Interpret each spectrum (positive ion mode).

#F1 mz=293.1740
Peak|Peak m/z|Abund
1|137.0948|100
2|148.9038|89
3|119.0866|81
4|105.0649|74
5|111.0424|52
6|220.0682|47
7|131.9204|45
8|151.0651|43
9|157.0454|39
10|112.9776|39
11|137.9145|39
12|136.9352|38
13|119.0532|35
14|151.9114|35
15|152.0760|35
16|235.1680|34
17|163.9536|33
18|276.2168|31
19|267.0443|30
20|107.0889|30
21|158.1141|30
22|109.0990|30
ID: Small ions: 119.0866 C9H11+. Formula: undetermined. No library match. Elutes at 18.0 min.

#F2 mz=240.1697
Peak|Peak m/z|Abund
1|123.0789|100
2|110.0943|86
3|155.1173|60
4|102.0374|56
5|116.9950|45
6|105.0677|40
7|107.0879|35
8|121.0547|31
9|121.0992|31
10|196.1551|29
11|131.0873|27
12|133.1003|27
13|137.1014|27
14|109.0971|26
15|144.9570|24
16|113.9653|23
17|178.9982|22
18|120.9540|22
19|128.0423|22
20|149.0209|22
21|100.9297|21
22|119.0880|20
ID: Formula: undetermined. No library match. Elutes at 18.5 min.

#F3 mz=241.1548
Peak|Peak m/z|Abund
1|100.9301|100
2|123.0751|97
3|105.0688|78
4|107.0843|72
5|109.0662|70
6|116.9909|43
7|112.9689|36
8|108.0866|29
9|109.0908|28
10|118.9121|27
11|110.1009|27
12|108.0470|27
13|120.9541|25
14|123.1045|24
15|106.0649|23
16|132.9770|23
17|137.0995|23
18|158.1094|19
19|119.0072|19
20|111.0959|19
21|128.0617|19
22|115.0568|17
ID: Tentative composition C12H21N2O3+. This scan alone may not settle the call. Some main peaks are unassigned, so the spectrum may be mixed. Elutes at 18.4 min.

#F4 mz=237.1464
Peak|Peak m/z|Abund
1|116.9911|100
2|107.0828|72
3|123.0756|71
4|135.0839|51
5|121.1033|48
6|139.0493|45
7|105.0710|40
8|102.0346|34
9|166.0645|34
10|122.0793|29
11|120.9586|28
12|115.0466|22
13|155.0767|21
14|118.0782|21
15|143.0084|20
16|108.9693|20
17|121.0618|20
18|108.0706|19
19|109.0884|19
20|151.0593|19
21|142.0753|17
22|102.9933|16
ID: Formula: undetermined. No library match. Elutes at 18.2 min.

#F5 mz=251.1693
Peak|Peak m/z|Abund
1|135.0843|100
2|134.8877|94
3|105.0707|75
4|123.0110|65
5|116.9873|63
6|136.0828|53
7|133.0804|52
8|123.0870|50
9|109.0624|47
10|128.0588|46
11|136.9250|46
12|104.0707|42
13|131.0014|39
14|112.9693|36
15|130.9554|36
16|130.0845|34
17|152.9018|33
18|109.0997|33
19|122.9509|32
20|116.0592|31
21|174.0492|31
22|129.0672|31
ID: Formula: undetermined. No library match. Elutes at 18.1 min.

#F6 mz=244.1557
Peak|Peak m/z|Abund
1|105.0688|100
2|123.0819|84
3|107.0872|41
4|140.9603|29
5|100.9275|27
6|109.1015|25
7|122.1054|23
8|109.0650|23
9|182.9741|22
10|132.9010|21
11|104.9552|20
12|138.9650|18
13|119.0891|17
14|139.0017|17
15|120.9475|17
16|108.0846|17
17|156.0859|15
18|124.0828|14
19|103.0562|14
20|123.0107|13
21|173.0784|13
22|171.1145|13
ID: Small ions: 109.1015 C8H13+. Formula: undetermined. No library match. Elutes at 18.2 min.

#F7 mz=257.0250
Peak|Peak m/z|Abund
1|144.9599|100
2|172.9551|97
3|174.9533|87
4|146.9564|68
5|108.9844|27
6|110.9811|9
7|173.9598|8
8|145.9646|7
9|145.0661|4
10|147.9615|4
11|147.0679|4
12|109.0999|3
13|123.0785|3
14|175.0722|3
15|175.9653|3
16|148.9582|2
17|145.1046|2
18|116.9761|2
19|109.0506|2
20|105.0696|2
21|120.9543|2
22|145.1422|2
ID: Reads as inorganic or metal-containing ion. Elutes at 18.4 min.

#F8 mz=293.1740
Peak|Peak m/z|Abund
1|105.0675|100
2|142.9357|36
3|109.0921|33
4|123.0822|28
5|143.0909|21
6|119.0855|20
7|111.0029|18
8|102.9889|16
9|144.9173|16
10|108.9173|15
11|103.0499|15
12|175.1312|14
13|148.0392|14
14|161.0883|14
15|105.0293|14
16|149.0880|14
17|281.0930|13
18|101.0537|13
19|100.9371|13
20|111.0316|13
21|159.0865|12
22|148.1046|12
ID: Small ions: 119.0855 C9H11+, 103.0499 C3H7N2O2+. Formula: undetermined. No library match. Elutes at 18.5 min.

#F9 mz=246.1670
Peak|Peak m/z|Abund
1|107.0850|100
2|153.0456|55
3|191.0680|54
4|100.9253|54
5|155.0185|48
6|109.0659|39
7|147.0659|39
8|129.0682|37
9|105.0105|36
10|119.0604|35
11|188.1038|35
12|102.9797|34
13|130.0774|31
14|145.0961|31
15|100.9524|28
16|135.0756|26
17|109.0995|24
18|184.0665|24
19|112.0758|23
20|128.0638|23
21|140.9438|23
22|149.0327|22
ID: Formula: undetermined. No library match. Elutes at 18.2 min.

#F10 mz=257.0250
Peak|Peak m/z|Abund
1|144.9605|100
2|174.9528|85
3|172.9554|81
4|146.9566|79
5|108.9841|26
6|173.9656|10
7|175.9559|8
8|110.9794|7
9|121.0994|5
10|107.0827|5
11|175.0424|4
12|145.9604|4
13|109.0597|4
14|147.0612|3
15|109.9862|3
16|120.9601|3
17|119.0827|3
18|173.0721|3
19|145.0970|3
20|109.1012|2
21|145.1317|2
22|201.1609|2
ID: Reads as inorganic or metal-containing ion. Elutes at 18.0 min.

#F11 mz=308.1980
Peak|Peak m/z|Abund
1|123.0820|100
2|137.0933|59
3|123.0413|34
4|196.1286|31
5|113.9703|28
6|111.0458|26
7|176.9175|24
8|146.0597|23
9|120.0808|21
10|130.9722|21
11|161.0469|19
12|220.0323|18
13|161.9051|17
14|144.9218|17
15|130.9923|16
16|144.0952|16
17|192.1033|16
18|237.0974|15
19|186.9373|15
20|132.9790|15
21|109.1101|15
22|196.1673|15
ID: Small ions: 120.0808 C8H10N+. Formula: undetermined. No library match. Elutes at 18.3 min.

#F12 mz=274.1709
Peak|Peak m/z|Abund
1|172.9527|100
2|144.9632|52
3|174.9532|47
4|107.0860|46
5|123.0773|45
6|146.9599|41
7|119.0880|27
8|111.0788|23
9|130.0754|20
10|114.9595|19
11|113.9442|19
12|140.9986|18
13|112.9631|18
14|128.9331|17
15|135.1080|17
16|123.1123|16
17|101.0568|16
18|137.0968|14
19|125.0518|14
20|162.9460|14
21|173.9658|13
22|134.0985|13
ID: Formula: undetermined. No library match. Elutes at 18.1 min.

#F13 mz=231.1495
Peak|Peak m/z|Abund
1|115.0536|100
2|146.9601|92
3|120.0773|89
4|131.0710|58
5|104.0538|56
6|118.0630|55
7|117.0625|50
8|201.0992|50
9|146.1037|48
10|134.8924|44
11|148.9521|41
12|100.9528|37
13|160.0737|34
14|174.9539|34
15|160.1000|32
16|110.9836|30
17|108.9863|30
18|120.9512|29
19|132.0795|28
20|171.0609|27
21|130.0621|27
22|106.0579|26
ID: Tentative composition C14H19N2O+. Some main peaks are unassigned, so the spectrum may be mixed. Elutes at 18.6 min.

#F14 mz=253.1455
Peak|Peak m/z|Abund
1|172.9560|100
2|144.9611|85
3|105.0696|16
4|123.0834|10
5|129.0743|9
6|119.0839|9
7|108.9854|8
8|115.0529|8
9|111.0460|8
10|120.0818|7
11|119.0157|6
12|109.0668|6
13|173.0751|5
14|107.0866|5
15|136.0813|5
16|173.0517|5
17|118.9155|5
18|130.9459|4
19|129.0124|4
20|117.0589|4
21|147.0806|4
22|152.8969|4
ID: Tentative composition C14H21O4+. The call may need more than this one scan. Some main peaks are unassigned, so the spectrum may be mixed. Elutes at 18.3 min.

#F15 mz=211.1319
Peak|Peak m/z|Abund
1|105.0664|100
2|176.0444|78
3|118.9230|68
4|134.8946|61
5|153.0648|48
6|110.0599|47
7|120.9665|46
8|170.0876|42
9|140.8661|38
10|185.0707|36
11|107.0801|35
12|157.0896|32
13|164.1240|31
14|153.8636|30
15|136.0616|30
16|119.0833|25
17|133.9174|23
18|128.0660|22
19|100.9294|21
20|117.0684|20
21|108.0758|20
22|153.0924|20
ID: Formula: undetermined. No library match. Elutes at 18.6 min.

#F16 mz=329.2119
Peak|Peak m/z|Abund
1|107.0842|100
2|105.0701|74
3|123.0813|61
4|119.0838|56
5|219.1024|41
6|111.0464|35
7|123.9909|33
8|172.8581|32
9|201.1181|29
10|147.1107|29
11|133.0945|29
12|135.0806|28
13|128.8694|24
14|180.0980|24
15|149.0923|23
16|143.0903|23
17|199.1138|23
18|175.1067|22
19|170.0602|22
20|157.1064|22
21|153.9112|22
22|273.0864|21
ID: Ion formula C21H29O3+; adduct and structure open. Some main peaks are unassigned, so the spectrum may be mixed. Elutes at 18.3 min.

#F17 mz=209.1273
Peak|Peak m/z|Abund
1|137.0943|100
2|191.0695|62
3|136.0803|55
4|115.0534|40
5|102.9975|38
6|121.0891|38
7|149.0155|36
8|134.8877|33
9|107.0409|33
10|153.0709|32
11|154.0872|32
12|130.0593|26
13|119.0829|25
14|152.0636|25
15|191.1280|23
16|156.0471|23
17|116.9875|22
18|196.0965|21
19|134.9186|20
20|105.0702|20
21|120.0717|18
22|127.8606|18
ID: Small ions: 105.0702 C8H9+. Formula: undetermined. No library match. Elutes at 18.2 min.

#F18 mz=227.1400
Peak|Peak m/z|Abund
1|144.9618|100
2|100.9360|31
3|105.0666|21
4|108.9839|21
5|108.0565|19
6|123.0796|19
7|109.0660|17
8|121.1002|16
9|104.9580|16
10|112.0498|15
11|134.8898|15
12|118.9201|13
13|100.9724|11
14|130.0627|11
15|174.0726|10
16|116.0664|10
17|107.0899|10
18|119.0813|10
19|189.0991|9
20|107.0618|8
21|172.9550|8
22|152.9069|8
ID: Small ions: 119.0813 C4H11N2O2+. Formula: undetermined. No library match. Elutes at 18.5 min.

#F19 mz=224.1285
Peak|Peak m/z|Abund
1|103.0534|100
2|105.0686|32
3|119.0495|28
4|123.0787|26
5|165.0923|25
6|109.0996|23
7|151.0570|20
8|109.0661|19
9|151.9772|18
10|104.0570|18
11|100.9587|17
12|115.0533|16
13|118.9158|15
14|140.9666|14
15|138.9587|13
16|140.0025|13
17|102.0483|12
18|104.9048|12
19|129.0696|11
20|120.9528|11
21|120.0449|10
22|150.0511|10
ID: Ion formula C12H18NO3+; adduct and structure open. Elutes at 18.0 min.

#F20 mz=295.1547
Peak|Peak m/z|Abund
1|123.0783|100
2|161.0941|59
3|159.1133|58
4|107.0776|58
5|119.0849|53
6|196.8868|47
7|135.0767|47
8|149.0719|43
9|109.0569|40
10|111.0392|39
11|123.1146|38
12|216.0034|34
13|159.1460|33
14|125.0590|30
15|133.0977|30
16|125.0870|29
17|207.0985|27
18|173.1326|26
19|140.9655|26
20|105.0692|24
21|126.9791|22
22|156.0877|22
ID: Tentative composition C16H23O5+. Some main peaks are unassigned, so the spectrum may be mixed. Elutes at 18.6 min.

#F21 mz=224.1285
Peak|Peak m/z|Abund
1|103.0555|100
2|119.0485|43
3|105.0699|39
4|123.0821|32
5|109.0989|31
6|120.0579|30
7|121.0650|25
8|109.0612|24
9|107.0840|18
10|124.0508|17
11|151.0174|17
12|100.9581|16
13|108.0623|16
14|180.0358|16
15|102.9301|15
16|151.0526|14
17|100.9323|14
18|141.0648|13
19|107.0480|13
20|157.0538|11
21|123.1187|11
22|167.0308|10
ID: Ion formula C12H18NO3+; adduct and structure open. This scan alone may not settle the call. Some main peaks are unassigned, so the spectrum may be mixed. Elutes at 18.4 min.

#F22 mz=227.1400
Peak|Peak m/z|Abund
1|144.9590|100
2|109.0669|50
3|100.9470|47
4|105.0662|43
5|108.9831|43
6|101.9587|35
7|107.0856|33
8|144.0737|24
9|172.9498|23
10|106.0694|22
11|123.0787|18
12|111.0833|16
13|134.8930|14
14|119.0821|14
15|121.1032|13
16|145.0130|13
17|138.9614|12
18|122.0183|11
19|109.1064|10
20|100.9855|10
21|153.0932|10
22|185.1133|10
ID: Small ions: 107.0856 C8H11+. Formula: undetermined. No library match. Elutes at 18.1 min.

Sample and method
Listed for the study as a whole: rat, mouse
Instrument: 6530 QTOF/MS
Preparation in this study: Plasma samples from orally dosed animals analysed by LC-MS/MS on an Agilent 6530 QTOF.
Sample: material: plasma; time: 2 h
Project: sildenafil oral dosing in vivo data at rat, mouse
Accession: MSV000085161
